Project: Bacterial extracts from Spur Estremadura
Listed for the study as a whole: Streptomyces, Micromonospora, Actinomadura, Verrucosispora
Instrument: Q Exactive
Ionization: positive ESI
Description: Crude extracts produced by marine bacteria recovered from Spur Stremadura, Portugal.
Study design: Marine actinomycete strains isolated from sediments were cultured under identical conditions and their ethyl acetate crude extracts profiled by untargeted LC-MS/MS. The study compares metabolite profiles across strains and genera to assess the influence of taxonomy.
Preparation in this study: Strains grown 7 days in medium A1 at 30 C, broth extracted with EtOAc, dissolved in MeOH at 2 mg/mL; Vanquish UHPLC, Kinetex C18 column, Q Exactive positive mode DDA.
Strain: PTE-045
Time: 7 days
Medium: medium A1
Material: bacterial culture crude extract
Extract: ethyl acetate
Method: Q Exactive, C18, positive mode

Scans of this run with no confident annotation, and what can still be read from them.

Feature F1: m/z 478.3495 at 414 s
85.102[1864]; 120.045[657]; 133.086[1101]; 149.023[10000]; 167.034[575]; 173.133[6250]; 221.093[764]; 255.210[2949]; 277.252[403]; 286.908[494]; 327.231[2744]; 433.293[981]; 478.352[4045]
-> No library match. No formula scored well. By mass alone: 173.133 C13H17+, 133.086 C6H13O3+, 85.102 C6H13+.

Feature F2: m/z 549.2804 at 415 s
105.034[595] = C7H5O+; 136.039[4766] = C7H6NO2+; 154.050[497] = C7H8NO3+; 160.039[3625] = C9H6NO2+; 164.034[721] = C8H6NO3+; 178.050[4817] = C9H8NO3+; 191.082[582] = C10H11N2O2+; 196.061[707] = C9H10NO4+; 209.092[534] = C10H13N2O3+; 215.081[1644] = C12H11N2O2+; 233.092[920] = C12H13N2O3+; 237.087[8496] = C11H13N2O4+; 251.102[1333] = C12H15N2O4+; 261.087[6440] = C13H13N2O4+; 265.082[715] = C12H13N2O5+; 275.103[488] = C14H15N2O4+; 279.097[10000] = C13H15N2O5+; 293.113[412] = C14H17N2O5+
-> [M+H]+ of C28H40N2O9; a weak lead is Antimycin A, CCCCCCC1C(=O)OC(C)C(NC(=O)c2cccc(NC=O)c2O)C(=O)OC(C)C1OC(=O)CC(C)C or something close to it.

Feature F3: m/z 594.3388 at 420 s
136.039[2029] = C7H6NO2+; 154.050[288]; 160.039[254]; 164.034[2343] = C8H6NO3+; 178.049[543] = C9H8NO3+; 182.044[448] = C8H8NO4+; 191.082[623] = C10H11N2O2+; 209.091[474] = C10H13N2O3+; 237.087[10000] = C11H13N2O4+; 261.087[739] = C13H13N2O4+; 265.082[9155] = C12H13N2O5+; 279.097[2377] = C13H15N2O5+; 293.112[323]
-> [M+NH4]+ of C30H44N2O9; a weak lead is Antimycin A16, CCCCCCC1C(=O)OC(C)C(NC(=O)c2cccc(NC=O)c2O)C(=O)OC(C)C1OC(=O)CCC(C)CC or something close to it. Likely class: Benzene and substituted derivatives.
